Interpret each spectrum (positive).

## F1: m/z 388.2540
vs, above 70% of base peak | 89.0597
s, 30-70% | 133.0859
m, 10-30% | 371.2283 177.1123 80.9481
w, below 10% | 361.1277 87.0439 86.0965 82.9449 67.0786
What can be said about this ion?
Neutral losses: NH3 to 371.2283. Likely Octaethylene glycol, OCCOCCOCCOCCOCCOCCOCCOCCO (C16H34O9, [M+NH4]+). Class: Organooxygen compounds. Estimated probability 0.89. Observed at 5.4 min.
Possible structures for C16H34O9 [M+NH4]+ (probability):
Octaethylene glycol, OCCOCCOCCOCCOCCOCCOCCOCCO 89%
none of these 11%

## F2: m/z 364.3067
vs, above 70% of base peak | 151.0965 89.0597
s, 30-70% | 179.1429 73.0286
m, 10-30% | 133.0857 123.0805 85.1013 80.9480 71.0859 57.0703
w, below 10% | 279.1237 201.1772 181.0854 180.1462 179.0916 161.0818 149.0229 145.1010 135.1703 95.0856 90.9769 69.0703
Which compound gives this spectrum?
[M+NH4]+ of C19H38O5; probably 2-[2-(2-dodecoxyethoxy)ethoxy]ethyl formate, CCCCCCCCCCCCOCCOCCOCCOC=O or a near isomer. Class: Carboxylic acids and derivatives. Estimated probability 0.70. Observed at 5.4 min.
Possible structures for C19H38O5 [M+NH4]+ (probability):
2-[2-(2-dodecoxyethoxy)ethoxy]ethyl formate, CCCCCCCCCCCCOCCOCCOCCOC=O 70%
none of these 30%

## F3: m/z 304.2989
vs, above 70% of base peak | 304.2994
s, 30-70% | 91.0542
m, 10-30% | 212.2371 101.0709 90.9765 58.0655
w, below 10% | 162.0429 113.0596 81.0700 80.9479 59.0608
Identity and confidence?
[M]+ of C21H38N; probably Benzododecinium, CCCCCCCCCCCC[N+](C)(C)Cc1ccccc1 or a near isomer. Class: Benzene and substituted derivatives. Estimated probability 0.73. Observed at 5.4 min.
Possible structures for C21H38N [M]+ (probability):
Benzododecinium, CCCCCCCCCCCC[N+](C)(C)Cc1ccccc1 73%
none of these 27%

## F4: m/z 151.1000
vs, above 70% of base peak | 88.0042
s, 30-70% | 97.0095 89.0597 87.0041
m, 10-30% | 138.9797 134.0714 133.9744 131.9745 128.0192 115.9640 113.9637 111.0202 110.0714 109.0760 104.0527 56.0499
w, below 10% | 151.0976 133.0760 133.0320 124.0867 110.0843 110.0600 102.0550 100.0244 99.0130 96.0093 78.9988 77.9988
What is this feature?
Low-mass fragments fit 110.0600 C6H8NO+, 56.0499 C3H6N+. Observed at 5.4 min.

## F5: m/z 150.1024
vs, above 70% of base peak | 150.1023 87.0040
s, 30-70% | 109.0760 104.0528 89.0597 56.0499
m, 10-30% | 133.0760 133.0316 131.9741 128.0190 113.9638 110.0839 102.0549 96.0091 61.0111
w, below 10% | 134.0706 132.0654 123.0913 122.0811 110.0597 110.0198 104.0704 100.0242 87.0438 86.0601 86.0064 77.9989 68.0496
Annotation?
Neutral losses: NH3 to 133.0760. Ion formula C8H12N3+; adduct and structure open. Observed at 5.4 min.

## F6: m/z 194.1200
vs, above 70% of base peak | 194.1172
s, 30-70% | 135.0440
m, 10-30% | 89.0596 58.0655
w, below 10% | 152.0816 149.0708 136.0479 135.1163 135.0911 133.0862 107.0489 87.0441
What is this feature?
Ion C11H16NO2+, likely [M+H]+ of C11H15NO2; structure open. Estimated probability 0.82. Observed at 5.4 min.
Possible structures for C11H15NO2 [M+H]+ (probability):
Butyl 4-aminobenzoate, CCCCOC(=O)c1ccc(N)cc1 20%
pentyl pyridine-4-carboxylate, CCCCCOC(=O)c1ccncc1 4%
none of these 76%

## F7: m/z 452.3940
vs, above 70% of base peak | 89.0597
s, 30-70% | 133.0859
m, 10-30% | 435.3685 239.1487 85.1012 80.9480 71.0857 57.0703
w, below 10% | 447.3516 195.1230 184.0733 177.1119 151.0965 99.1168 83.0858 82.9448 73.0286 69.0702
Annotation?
Neutral losses: NH3 to 435.3685. Tentatively CCCCCCCCCCCCCCOCCOCCOCCOCCOCCO or a related isomer (C24H50O6, [M+NH4]+). Class: Organooxygen compounds. Estimated probability 0.55. Observed at 5.5 min.
Possible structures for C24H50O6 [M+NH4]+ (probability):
CCCCCCCCCCCCCCOCCOCCOCCOCCOCCO 55%
none of these 45%

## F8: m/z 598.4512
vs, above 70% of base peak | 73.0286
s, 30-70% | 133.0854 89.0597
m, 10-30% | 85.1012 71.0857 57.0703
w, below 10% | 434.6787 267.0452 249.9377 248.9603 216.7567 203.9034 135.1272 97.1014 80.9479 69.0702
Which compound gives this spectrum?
Tentative composition C30H64NO10+. Estimated probability 0.60. Observed at 5.5 min.
Possible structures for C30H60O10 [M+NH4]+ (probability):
CCCCCCCCCCCCCC(=O)OCCOCCOCCOCCOCCOCCOCCOCCO 16%
CCCCCCCCCCCCOCCOCCOCCOCCOCCOCCOCCOCCOC(C)=O 3%
none of these 81%

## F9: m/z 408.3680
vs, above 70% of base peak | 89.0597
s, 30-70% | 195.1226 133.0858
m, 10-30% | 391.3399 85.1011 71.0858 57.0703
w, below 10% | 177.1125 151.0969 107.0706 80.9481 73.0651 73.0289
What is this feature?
Fragments: 195.1226 C8H19O5+, 71.0858 C5H11+, 57.0703 C4H9+. Tentatively 2-[2-[2-(2-tetradecoxyethoxy)ethoxy]ethoxy]ethanol, CCCCCCCCCCCCCCOCCOCCOCCOCCO or a related isomer (C22H46O5, [M+NH4]+). Class: Organooxygen compounds. Estimated probability 0.69. Observed at 5.5 min.
Possible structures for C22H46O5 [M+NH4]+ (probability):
2-[2-[2-(2-tetradecoxyethoxy)ethoxy]ethoxy]ethanol, CCCCCCCCCCCCCCOCCOCCOCCOCCO 69%
none of these 31%

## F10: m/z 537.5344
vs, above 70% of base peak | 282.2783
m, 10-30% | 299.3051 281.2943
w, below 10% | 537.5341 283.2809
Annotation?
Tentatively N-[2-(hexadecanoylamino)ethyl]hexadecanamide, CCCCCCCCCCCCCCCC(=O)NCCNC(=O)CCCCCCCCCCCCCCC or a related isomer (C34H68N2O2, [M+H]+). Class: Fatty Acyls. Estimated probability 0.68. Observed at 5.5 min.
Possible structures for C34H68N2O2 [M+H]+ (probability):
N-[2-(hexadecanoylamino)ethyl]hexadecanamide, CCCCCCCCCCCCCCCC(=O)NCCNC(=O)CCCCCCCCCCCCCCC 68%
none of these 32%

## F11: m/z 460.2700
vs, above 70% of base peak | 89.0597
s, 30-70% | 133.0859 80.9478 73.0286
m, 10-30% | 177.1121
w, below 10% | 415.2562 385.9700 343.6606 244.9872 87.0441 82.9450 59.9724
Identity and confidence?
Low-mass fragments fit 133.0859 C6H13O3+, 89.0597 C4H9O2+, 73.0286 C3H5O2+. Often a marker: 133.0859 (polyethylene glycol unit), 89.0597 (polyethylene glycol unit); isomers are possible. Candidate ion formulas, none certain: C26H38NO6+ (63% of fragment height). Observed at 5.5 min.

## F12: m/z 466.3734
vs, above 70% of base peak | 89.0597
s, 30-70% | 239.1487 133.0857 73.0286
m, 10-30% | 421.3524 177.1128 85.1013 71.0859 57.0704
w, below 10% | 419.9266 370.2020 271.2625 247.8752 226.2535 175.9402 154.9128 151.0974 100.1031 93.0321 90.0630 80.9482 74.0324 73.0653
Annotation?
Neutral losses: CH3NO to 421.3524. Ion C24H52NO7+, likely [M+NH4]+ of C24H48O7; structure open. Class: Carboxylic acids and derivatives. Estimated probability 0.90. Observed at 5.5 min.
Possible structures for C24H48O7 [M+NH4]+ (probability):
CCCCCCCCCCCCCC(=O)OCCOCCOCCOCCOCCO 7%
CCCCCCCCCCCCCOCCOCCOCCOCCOCCOC=O (in silico) 7%
CCCCCCCCCCCCOCCOCCOCCOCCOCCOC(C)=O 4%
none of these 82%

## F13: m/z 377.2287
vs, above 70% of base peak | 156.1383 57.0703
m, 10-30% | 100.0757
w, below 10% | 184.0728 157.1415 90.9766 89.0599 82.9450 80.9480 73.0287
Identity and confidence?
Low-mass fragments fit 156.1383 C9H18NO+, 100.0757 C5H10NO+, 73.0287 C3H5O2+, 57.0703 C4H9+. Candidate ion formulas, none certain: C17H33N2O7+ (68% of fragment height). Observed at 5.5 min.

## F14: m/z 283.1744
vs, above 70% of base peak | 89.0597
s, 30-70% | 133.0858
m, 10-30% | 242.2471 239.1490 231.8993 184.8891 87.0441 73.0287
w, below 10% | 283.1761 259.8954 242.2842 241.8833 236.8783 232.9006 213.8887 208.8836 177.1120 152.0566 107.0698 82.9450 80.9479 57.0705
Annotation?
[M+H]+ of C12H26O7; best candidate, uncertain: Hexaethylene glycol, OCCOCCOCCOCCOCCOCCO. Class: Organooxygen compounds. Estimated probability 0.59. Observed at 5.6 min.
Possible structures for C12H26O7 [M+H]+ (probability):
Hexaethylene glycol, OCCOCCOCCOCCOCCOCCO 59%
none of these 41%

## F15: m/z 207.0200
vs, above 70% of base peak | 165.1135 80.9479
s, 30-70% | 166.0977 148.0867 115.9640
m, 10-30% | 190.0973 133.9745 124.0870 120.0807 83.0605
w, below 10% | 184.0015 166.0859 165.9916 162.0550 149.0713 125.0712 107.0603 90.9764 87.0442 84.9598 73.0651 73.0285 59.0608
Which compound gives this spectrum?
Unassigned. Observed at 5.6 min.

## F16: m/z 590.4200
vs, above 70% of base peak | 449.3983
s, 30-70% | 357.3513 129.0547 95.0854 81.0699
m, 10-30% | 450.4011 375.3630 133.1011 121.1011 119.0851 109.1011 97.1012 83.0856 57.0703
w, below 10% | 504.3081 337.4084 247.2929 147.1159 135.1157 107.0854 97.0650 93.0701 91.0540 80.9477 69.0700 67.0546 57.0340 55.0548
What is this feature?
Tentative composition C31H61NO7P+. Class: Glycerophospholipids. Estimated probability 0.90. Observed at 5.6 min.

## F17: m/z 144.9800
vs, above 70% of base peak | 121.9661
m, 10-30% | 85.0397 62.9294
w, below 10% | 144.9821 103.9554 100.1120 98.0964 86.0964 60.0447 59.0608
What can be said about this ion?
Reads as inorganic or metal-containing ion. This scan alone may not settle the call. Estimated probability 0.78. Observed at 5.6 min.

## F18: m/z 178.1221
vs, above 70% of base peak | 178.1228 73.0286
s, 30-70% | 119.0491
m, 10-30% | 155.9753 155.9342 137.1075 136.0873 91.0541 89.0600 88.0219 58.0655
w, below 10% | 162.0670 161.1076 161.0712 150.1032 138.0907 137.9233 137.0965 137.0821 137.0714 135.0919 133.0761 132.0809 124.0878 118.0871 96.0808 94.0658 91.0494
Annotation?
Neutral losses: C3H9N to 119.0491. Main product ions: 119.0491 C8H7O+, 91.0541 C7H7+, 58.0655 C3H8N+. Ion formula C11H16NO+; adduct and structure open. Observed at 5.6 min.

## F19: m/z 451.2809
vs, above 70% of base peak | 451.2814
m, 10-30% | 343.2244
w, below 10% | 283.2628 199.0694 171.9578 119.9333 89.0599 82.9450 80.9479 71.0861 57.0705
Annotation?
Tentatively CCCCCCCCC=CCCCCCCCC(=O)OCC(O)COP(=O)(O)OC or a related isomer (C22H43O7P, [M+H]+). Class: Glycerophospholipids. This scan alone may not settle the call. Estimated probability 0.58. Observed at 5.6 min.
Possible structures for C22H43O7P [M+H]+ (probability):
CCCCCCCCC=CCCCCCCCC(=O)OCC(O)COP(=O)(O)OC 58%
CCCCCCCCC=CCCCCCCCC(=O)OC(CO)COP(=O)(O)OC 6%
none of these 36%

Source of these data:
Source given for the study: environmental samples
Mass spectrometer: Q Exactive
Preparation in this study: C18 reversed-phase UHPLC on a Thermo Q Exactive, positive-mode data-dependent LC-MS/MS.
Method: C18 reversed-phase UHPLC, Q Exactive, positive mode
Dataset: EMP 500 Metabolomics
